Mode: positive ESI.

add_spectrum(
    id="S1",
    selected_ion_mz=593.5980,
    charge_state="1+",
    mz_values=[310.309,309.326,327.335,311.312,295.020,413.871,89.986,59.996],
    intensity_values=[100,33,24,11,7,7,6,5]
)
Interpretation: The ion is C38H77N2O2+. Retention time: 541 s.

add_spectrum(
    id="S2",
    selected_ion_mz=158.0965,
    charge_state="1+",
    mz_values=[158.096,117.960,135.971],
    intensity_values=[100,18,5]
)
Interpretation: Reads as inorganic or metal-containing ion. A better scan would help confirm this. Confidence 0.78. Retention time: 582 s.

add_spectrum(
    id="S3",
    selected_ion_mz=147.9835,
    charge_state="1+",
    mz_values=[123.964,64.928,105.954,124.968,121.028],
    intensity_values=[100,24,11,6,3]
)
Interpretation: Reads as inorganic or metal-containing ion. Confidence 0.80. Retention time: 540 s.

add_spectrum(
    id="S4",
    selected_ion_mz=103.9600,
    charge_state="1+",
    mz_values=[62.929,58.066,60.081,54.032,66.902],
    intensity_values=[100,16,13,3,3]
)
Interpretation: Reads as inorganic or metal-containing ion. A better scan would help confirm this. Confidence 0.78. Retention time: 555 s.

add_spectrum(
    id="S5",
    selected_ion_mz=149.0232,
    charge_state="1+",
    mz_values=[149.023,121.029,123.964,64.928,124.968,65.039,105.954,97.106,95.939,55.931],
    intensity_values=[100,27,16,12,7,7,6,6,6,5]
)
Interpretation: The ion is C8H5O3+. Retention time: 545 s.

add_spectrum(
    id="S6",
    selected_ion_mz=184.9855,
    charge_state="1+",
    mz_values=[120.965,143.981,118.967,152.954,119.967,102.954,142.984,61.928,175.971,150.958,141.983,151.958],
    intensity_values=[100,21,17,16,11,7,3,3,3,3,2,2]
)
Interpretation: Reads as inorganic or metal-containing ion. Confidence 0.80. Retention time: 575 s.

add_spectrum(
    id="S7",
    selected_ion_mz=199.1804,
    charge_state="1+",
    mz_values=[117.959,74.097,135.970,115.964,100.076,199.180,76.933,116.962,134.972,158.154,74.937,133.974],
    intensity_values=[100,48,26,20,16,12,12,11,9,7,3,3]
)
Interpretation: Likely formula C11H22N2O ([M+H]+, ion C11H23N2O+). Much of the strong signal is not assigned to this ion. Retention time: 543 s.

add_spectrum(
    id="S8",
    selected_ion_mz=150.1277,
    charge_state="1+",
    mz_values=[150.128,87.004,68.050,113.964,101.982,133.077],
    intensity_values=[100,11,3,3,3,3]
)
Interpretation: Tentative composition C10H16N+. Retention time: 560 s.

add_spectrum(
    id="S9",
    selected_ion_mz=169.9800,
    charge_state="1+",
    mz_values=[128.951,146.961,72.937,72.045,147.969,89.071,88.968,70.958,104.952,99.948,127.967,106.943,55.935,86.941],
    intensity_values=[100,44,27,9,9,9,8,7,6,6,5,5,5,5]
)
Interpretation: Reads as inorganic or metal-containing ion. Confidence 0.80. Retention time: 583 s.

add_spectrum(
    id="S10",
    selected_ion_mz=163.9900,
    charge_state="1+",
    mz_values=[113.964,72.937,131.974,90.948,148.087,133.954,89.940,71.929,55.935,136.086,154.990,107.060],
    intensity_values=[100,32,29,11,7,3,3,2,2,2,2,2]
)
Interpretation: Reads as inorganic or metal-containing ion. Confidence 0.80. Retention time: 562 s.

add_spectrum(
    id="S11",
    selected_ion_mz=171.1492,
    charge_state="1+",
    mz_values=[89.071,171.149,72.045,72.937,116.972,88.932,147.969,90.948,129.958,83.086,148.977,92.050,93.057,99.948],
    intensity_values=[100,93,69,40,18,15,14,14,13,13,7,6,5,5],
    ann=["C3H9N2O+ loss of C6H10","C9H19N2O+ (precursor)","C3H6NO+ loss of C6H13N","","","","","","","C6H11+ loss of C3H8N2O","","C6H6N+ loss of C3H13NO","",""]
)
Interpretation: [M+H]+ of C9H18N2O; best candidate, uncertain: 3-Cyclohexyl-1,1-dimethylurea, CN(C)C(=O)NC1CCCCC1. Confidence 0.58. Retention time: 572 s.
Ranked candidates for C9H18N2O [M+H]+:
- 3-Cyclohexyl-1,1-dimethylurea, CN(C)C(=O)NC1CCCCC1: 0.58
- other: 0.42

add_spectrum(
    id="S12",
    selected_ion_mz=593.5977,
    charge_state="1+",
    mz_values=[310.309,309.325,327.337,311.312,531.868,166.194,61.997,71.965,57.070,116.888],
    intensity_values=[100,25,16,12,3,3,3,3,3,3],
    ann=["C20H40NO+","C20H41N2+","C20H43N2O+","","","","","","",""]
)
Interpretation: [M+H]+ of C38H76N2O2; probably CCCCCCCCCCCCCCCCCC(=O)NCCNC(=O)CCCCCCCCCCCCCCCCC or a near isomer. Likely class: Fatty Acyls. Confidence 0.75. Retention time: 573 s.
Ranked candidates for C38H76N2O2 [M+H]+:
- CCCCCCCCCCCCCCCCCC(=O)NCCNC(=O)CCCCCCCCCCCCCCCCC: 0.75
- other: 0.25

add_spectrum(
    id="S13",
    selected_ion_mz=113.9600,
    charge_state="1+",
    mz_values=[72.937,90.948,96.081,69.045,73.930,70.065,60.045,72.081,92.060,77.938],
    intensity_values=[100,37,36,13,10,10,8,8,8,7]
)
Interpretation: Reads as inorganic or metal-containing ion. A better scan would help confirm this. Confidence 0.78. Retention time: 570 s.

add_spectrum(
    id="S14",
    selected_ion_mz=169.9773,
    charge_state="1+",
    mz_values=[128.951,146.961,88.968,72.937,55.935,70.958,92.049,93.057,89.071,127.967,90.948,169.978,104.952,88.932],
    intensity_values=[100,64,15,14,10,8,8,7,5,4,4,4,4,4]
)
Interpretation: Reads as inorganic or metal-containing ion. Confidence 0.80. Retention time: 552 s.

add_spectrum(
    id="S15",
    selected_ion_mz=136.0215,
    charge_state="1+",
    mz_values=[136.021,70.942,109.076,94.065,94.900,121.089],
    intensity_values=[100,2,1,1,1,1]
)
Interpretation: Tentative composition C7H6NS+. Retention time: 547 s.

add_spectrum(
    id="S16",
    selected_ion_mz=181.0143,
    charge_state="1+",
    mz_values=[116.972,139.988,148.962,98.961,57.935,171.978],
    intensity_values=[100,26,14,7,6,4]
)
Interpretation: Reads as inorganic or metal-containing ion. Confidence 0.80. Retention time: 550 s.

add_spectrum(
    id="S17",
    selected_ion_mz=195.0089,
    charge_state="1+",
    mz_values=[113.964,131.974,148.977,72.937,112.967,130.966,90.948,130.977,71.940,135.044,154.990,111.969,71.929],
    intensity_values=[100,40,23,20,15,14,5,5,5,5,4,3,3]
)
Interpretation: Reads as inorganic or metal-containing ion. Confidence 0.80. Retention time: 551 s.

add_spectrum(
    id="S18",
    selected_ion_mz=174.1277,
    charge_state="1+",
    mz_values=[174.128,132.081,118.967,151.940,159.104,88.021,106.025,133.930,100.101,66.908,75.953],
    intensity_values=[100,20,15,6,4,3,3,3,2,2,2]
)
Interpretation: Likely formula C12H15N ([M+H]+, ion C12H16N+). Retention time: 563 s.

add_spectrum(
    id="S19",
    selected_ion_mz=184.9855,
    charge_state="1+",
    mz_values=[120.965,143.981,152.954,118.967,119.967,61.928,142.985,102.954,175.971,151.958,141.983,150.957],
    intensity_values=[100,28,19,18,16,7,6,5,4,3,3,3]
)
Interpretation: Reads as inorganic or metal-containing ion. Confidence 0.80. Retention time: 545 s.

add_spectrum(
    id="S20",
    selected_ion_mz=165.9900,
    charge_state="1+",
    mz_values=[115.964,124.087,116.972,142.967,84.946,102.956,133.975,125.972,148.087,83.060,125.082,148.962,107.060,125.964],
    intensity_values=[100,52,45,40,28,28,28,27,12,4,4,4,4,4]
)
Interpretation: Reads as inorganic or metal-containing ion. Confidence 0.80. Retention time: 562 s.

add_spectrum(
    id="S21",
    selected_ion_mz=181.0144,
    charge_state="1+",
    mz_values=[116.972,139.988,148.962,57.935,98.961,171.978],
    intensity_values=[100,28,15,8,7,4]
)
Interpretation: Reads as inorganic or metal-containing ion. Confidence 0.80. Retention time: 581 s.

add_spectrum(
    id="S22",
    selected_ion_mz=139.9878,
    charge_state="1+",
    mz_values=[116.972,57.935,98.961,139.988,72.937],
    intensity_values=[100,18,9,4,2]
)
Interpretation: Reads as inorganic or metal-containing ion. Confidence 0.80. Retention time: 541 s.

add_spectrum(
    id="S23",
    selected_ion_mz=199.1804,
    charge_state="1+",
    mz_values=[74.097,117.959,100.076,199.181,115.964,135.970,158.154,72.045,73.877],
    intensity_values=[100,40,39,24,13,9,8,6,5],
    ann=["C4H12N+","","C5H10NO+ loss of C6H13N","C11H23N2O+ (precursor)","","","C9H20NO+ loss of C2H3N","C3H6NO+",""]
)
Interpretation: Likely formula C11H22N2O ([M+H]+, ion C11H23N2O+). Likely class: Organic carbonic acids and derivatives. Confidence 0.76. Retention time: 574 s.
Ranked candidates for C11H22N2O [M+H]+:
- 3-cyclohexyl-1,1-diethylurea, CCN(CC)C(=O)NC1CCCCC1: 0.49
- other: 0.51

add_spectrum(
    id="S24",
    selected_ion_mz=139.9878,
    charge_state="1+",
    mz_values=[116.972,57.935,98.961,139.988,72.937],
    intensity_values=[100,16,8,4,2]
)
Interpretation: Reads as inorganic or metal-containing ion. Confidence 0.80. Retention time: 572 s.

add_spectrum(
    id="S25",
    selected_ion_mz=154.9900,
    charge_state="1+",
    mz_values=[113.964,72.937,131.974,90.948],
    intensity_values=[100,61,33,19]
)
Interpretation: Reads as inorganic or metal-containing ion. Confidence 0.80. Retention time: 568 s.

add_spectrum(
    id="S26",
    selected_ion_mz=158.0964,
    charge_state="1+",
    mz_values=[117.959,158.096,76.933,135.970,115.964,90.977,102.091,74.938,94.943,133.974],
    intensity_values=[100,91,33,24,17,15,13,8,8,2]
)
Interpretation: Reads as inorganic or metal-containing ion. Confidence 0.80. Retention time: 552 s.

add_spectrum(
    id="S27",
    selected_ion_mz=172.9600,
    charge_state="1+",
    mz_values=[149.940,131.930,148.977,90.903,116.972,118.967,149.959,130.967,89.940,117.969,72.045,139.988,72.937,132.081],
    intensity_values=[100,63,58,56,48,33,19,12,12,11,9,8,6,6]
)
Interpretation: Reads as inorganic or metal-containing ion. Confidence 0.80. Retention time: 552 s.

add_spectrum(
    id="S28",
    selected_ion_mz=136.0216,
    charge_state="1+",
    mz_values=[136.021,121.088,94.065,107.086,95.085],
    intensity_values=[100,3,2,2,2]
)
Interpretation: Tentative composition C7H6NS+. Retention time: 578 s.

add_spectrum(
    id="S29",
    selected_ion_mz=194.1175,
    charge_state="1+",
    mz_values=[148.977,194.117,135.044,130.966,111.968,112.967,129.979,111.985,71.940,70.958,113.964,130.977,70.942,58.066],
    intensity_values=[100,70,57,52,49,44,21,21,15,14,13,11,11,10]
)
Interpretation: Likely formula C11H16NO2 ([M]+, ion C11H16NO2+). Much of the strong signal is not assigned to this ion. Retention time: 555 s.

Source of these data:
Organism or sample type: Mus musculus
MS platform: Q Exactive
Preparation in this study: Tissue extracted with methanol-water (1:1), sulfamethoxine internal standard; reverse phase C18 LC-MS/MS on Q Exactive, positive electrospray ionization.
Sex: female
Method: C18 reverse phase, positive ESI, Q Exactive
Extract: methanol-water (1:1)
Study: ABX 3D Mouse Plates 17-21
Tags: Antibiotics, mouse models
